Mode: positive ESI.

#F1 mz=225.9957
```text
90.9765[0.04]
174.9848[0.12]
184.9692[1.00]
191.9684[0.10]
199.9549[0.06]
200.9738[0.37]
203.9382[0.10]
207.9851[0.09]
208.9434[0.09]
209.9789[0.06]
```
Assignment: Reads as inorganic or metal-containing ion. (p = 0.80). It comes off at 0.2 min.

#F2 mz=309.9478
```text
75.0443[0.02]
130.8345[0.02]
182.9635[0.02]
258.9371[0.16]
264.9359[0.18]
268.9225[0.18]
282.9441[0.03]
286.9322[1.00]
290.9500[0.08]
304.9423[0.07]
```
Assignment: Reads as inorganic or metal-containing ion. (p = 0.80). It comes off at 0.2 min.

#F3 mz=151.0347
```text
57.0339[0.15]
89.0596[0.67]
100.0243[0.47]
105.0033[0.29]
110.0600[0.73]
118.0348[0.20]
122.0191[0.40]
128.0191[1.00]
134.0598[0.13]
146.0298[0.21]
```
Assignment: Reads as magnesium adduct ion (MgC5H7N2O2+). This scan alone may not settle the call. (p = 0.76). It comes off at 0.2 min.

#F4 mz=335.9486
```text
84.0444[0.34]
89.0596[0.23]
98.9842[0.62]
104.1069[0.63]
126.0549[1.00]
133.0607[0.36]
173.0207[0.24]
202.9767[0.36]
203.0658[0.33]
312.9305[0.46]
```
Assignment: Reads as inorganic or metal-containing ion. This scan alone may not settle the call. (p = 0.78). It comes off at 0.2 min.

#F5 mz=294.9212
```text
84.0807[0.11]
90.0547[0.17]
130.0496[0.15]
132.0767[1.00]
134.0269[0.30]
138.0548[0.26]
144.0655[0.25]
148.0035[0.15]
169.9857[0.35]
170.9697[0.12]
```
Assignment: Reads as inorganic or metal-containing ion. This scan alone may not settle the call. (p = 0.78). It comes off at 0.2 min.

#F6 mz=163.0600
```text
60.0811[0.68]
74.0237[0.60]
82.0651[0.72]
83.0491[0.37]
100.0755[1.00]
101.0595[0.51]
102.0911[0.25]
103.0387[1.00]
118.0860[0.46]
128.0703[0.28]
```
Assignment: The ion is C6H11O5+. It comes off at 0.2 min.

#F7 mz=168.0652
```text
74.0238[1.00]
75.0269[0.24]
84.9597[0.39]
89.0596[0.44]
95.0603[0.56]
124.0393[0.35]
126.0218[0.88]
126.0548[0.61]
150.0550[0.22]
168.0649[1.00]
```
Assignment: The ion is C8H10NO3+. May be an in-source fragment. It comes off at 0.3 min.

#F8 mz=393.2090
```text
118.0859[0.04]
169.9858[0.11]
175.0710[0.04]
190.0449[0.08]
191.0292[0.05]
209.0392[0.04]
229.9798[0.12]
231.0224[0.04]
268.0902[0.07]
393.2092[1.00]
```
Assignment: The ion is C16H34NaO9+. Another ion of the same compound would help confirm this. It comes off at 0.3 min.

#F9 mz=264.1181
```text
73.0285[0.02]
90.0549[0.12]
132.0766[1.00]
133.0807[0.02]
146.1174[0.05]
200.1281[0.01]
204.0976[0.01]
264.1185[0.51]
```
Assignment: Tentatively Creatine riboside, CN(CC(=O)O)C(N)=NC1OC(CO)C(O)C1O (C9H17N3O6, [M+H]+). Class: Carboxylic acids and derivatives. (p = 0.50). It comes off at 0.3 min.
Chance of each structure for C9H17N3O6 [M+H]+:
- Creatine riboside, CN(CC(=O)O)C(N)=NC1OC(CO)C(O)C1O 50%
- CN(CC(=O)OC1OCC(O)C(O)C1O)C(=N)N (in silico) 3%
- none of these 47%
Assigned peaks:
- m/z 264.1185 C9H18N3O6+ precursor
- m/z 146.1174 C7H16NO2+ loss of C2H2N2O4
- m/z 132.0766 C4H10N3O2+ loss of C5H8O4
- m/z 90.0549 C3H8NO2+ loss of C6H10N2O4

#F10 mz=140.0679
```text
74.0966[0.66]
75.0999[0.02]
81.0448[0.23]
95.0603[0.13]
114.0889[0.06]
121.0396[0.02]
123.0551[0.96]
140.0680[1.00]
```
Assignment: By mass alone: 95.0603 C5H7N2+, 81.0448 C4H5N2+. Formula: undetermined. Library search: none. It comes off at 0.3 min.

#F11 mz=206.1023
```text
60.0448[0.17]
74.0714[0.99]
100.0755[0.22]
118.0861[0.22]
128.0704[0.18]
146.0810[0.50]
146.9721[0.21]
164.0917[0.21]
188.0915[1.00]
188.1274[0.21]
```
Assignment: Ion C8H16NO5+, likely [M+H]+ of C8H15NO5; structure open. (p = 0.70). It comes off at 0.3 min.
Chance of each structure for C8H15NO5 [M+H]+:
- 1-Deoxy-N-acetylglucosamine, CC(=O)NC1COC(CO)C(O)C1O 6%
- 2-(Acetylamino)-2,6-Dideoxy-Alpha-Galactopyranose, CC(=O)NC1C(O)OC(C)C(O)C1O 4%
- none of these 90%
Assigned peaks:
- m/z 188.0915 C8H14NO4+ loss of H2O
- m/z 164.0917 C6H14NO4+ loss of C2H2O
- m/z 146.0810 C6H12NO3+ loss of C2H4O2
- m/z 128.0704 C6H10NO2+ loss of C2H6O3
- m/z 118.0861 C5H12NO2+ loss of C3H4O3
- m/z 100.0755 C5H10NO+ loss of C3H6O4
- m/z 60.0448 C2H6NO+ loss of C6H10O4

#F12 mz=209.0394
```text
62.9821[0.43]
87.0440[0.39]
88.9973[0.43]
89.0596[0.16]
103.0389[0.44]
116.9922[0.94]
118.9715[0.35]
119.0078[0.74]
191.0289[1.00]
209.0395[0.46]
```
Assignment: Precursor loses H2O to 191.0289, C6H10O4 to 62.9821. Formula candidates: C7H14O3PS+ (74% of fragment height). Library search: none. It comes off at 0.3 min.

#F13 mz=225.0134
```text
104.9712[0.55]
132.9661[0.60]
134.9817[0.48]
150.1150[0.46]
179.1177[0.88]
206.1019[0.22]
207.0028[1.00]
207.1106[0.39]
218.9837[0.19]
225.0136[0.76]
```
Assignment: Best ion formula, uncertain: C4H11NaO7P+. (p = 0.68). It comes off at 0.3 min.
Chance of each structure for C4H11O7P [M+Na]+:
- erythritol 4-phosphate, O=P(O)(O)OCC(O)C(O)CO 22%
- [(2S,3S)-1,2,3,4-tetrahydroxybutyl]phosphonic acid, O=P(O)(O)C(O)C(O)C(O)CO 4%
- none of these 74%
Assigned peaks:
- m/z 225.0136 C4H11NaO7P+ precursor
- m/z 207.0028 C4H9NaO6P+ loss of H2O
- m/z 134.9817 CH5NaO4P+ loss of C3H6O3
- m/z 132.9661 CH3NaO4P+ loss of C3H8O3
- m/z 104.9712 H3NaO3P+ loss of C4H8O4

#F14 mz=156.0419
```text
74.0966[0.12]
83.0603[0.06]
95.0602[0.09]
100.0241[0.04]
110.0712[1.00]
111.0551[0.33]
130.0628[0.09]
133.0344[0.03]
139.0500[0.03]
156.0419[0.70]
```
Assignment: Formula: undetermined. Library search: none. It comes off at 0.3 min.

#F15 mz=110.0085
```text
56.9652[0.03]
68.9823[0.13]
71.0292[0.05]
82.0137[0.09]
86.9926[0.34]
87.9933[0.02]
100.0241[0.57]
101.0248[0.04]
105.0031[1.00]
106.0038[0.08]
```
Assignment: Reads as magnesium adduct ion (MgC3H4NO2+). (p = 0.96). It comes off at 0.3 min.

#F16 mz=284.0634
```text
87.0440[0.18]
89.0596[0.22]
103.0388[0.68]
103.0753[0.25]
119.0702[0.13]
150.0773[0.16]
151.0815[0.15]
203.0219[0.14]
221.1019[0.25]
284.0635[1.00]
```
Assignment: By mass alone: 150.0773 C6H8N5+, 119.0702 C5H11O3+, 103.0753 C5H11O2+, 103.0388 C4H7O3+, 89.0596 C4H9O2+, 87.0440 C4H7O2+. Formula: undetermined. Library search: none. It comes off at 0.3 min.

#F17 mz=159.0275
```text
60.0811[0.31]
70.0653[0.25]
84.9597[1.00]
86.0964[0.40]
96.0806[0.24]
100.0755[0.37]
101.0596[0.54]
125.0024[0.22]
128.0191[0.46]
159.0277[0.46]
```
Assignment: Best ion formula, uncertain: C5H4N4NaO+. Another ion of the same compound would help confirm this. Much of the strong signal is not assigned to this ion. It comes off at 0.3 min.

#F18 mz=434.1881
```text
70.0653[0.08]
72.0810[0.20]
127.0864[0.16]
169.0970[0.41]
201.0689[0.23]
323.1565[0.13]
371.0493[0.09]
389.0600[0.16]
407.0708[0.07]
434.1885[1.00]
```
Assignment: Ion C17H32N5O4S2+, likely [M+H]+ of C17H31N5O4S2; structure open. Class: Carboxylic acids and derivatives. (p = 0.86). It comes off at 0.3 min.
Assigned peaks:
- m/z 434.1885 C17H32N5O4S2+ precursor
- m/z 323.1565 C12H27N4O2S2+ loss of C5H5NO2
- m/z 169.0970 C8H13N2O2+
- m/z 127.0864 C6H11N2O+
- m/z 72.0810 C4H10N+
- m/z 70.0653 C4H8N+

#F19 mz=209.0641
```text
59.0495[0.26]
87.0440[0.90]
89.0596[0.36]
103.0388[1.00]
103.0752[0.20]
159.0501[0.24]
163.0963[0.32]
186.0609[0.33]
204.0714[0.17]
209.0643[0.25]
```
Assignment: By mass alone: 103.0752 C5H11O2+, 103.0388 C4H7O3+, 89.0596 C4H9O2+, 87.0440 C4H7O2+, 59.0495 C3H7O+. Formula: undetermined. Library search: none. It comes off at 0.3 min.

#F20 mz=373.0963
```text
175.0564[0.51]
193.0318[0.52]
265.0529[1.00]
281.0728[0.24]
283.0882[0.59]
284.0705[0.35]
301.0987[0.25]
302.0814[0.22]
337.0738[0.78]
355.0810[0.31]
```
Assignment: Formula: undetermined. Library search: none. It comes off at 0.3 min.

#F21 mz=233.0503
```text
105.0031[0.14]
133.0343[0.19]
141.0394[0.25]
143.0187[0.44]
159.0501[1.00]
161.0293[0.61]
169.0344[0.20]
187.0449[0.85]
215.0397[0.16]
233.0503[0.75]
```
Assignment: Precursor loses H2O to 215.0397, CH2O2 to 187.0449, CH2O2 + H2O to 169.0344, C2H2O3 to 159.0501. Formula: undetermined. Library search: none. It comes off at 0.3 min.

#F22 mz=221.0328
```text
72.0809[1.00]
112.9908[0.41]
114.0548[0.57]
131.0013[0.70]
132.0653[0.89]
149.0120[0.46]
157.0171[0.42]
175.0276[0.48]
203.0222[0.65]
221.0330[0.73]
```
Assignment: Precursor loses H2O to 203.0222, CH2O2 to 175.0276, CH2O2 + H2O to 157.0171. By mass alone: 132.0653 C5H10NO3+, 114.0548 C5H8NO2+, 72.0809 C4H10N+. Formula: undetermined. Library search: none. It comes off at 0.3 min.

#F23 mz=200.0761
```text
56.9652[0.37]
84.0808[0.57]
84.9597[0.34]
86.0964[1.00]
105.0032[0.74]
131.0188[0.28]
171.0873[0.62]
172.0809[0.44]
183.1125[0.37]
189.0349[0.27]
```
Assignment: Precursor loses CO to 172.0809. Formula: undetermined. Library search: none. It comes off at 0.3 min.

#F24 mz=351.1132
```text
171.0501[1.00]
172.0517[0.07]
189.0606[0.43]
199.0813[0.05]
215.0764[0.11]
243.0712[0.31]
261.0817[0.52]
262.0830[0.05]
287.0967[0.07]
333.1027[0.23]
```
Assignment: Precursor loses H2O to 333.1027, C6H10O5 to 189.0606, C6H12O6 to 171.0501. Formula: undetermined. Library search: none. It comes off at 0.3 min.

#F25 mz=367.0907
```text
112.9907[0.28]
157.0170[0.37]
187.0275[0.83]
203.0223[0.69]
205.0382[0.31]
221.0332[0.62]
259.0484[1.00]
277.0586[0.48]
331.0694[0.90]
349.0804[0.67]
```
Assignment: Precursor loses H2O to 349.0804, 2 H2O to 331.0694, C6H10O4 to 221.0332, C6H12O6 to 187.0275. Formula candidates: C11H19N4O8S+ (95% of fragment height). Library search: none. It comes off at 0.3 min.

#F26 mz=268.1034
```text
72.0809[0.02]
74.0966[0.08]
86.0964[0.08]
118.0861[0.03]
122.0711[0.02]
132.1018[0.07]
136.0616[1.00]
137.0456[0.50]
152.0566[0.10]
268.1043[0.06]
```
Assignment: Likely Adenosine, Nc1ncnc2c1ncn2C1OC(CO)C(O)C1O (C10H13N5O4, [M+H]+). Class: Purine nucleosides. (p = 0.79). It comes off at 0.4 min.
Chance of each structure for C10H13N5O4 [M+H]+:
- Adenosine, Nc1ncnc2c1ncn2C1OC(CO)C(O)C1O 79%
- none of these 21%
Assigned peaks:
- m/z 268.1043 C10H14N5O4+ precursor
- m/z 152.0566 C5H6N5O+ loss of C5H8O3
- m/z 137.0456 C5H5N4O+ loss of C5H9NO3
- m/z 136.0616 C5H6N5+ protonated adenine

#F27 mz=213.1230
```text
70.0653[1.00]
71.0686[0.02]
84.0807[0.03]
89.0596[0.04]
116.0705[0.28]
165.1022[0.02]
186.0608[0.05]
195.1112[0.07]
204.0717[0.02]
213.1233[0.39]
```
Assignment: [M+H]+ of C10H16N2O3; probably Pro-Pro, O=C(O)C1CCCN1C(=O)C1CCCN1 or a near isomer. Class: Carboxylic acids and derivatives. (p = 0.72). It comes off at 0.4 min.
Chance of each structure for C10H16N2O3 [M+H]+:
- Pro-Pro, O=C(O)C1CCCN1C(=O)C1CCCN1 72%
- none of these 28%
Assigned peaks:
- m/z 213.1233 C10H17N2O3+ precursor
- m/z 116.0705 C5H10NO2+ loss of C5H7NO
- m/z 70.0653 C4H8N+ loss of C6H9NO3

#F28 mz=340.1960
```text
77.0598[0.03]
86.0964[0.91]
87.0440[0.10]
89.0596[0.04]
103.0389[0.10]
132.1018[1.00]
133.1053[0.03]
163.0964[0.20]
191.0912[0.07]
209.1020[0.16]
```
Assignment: Best ion formula, uncertain: C14H30NO8+. (p = 0.66). It comes off at 0.4 min.
Assigned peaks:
- m/z 209.1020 C8H17O6+ loss of C6H13NO2
- m/z 191.0912 C8H15O5+ loss of C6H15NO3
- m/z 163.0964 C7H15O4+ loss of C7H15NO4
- m/z 132.1018 C6H14NO2+
- m/z 103.0389 C4H7O3+
- m/z 87.0440 C4H7O2+
- m/z 86.0964 C5H12N+

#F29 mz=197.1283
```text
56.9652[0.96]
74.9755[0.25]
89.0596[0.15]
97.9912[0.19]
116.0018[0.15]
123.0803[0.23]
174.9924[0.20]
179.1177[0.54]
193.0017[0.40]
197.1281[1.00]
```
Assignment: Best ion formula, uncertain: C10H17N2O2+. It comes off at 0.4 min.

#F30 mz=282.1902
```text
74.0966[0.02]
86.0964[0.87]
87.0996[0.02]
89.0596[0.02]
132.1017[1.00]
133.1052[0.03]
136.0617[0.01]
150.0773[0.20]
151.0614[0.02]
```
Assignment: Ion C12H28NO6+, likely [M+H]+ of C12H27NO6; structure open. (p = 0.84). It comes off at 0.4 min.
Chance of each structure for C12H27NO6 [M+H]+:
- OCCOCCOCCOCCN(CCO)CCO 19%
- OCCOCCNCCOCCOCCOCCO 7%
- none of these 74%
Assigned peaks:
- m/z 132.1017 C6H14NO2+ loss of C6H14O4
- m/z 86.0964 C5H12N+ loss of C7H16O6

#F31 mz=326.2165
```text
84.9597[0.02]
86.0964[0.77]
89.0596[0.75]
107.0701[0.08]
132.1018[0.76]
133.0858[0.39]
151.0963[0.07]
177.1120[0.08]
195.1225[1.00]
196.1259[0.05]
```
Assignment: Best ion formula, uncertain: C14H32NO7+. Another ion of the same compound would help confirm this. (p = 0.79). It comes off at 0.4 min.
Assigned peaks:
- m/z 195.1225 C8H19O5+ loss of C6H13NO2
- m/z 177.1120 C8H17O4+ loss of C6H15NO3
- m/z 151.0963 C6H15O4+ loss of C8H17NO3
- m/z 132.1018 C6H14NO2+ loss of C8H18O5
- m/z 107.0701 C4H11O3+
- m/z 89.0596 C4H9O2+
- m/z 86.0964 C5H12N+

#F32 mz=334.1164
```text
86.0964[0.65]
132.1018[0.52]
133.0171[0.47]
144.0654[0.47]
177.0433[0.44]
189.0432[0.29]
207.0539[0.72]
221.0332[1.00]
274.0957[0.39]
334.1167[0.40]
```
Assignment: Precursor loses C2H4O2 to 274.0957. By mass alone: 144.0654 C6H10NO3+, 132.1018 C6H14NO2+, 86.0964 C5H12N+. Formula: undetermined. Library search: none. It comes off at 0.4 min.

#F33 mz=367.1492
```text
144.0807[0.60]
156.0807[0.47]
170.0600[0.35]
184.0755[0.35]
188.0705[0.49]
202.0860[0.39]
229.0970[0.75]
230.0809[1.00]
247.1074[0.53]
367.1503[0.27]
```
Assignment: Formula candidates: C17H23N2O7+ (89% of fragment height). The first would be C17H22N2O7 as [M+H]+. If C17H23N2O7+: fragments: 247.1074 C13H15N2O3+, 230.0809 C13H12NO3+, 229.0970 C13H13N2O2+, 202.0860 C12H12NO2+, 188.0705 C11H10NO2+, 184.0755 C12H10NO+, 170.0600 C11H8NO+, 156.0807 C11H10N+, 144.0807 C10H10N+. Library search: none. It comes off at 0.4 min.

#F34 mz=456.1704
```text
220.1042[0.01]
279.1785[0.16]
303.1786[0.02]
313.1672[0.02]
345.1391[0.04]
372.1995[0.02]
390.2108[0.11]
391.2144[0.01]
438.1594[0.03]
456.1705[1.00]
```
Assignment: Best ion formula, uncertain: C17H30NO13+. This scan alone may not settle the call. It comes off at 0.4 min.

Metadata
Sample origin: Homo sapiens
Instrument: Q Exactive
Study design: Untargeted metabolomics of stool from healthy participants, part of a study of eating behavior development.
Extract: ethanol-water (9:1)
Method: C18 RP-UHPLC, Q Exactive, positive mode
Material: stool
Clinical group: healthy
Project: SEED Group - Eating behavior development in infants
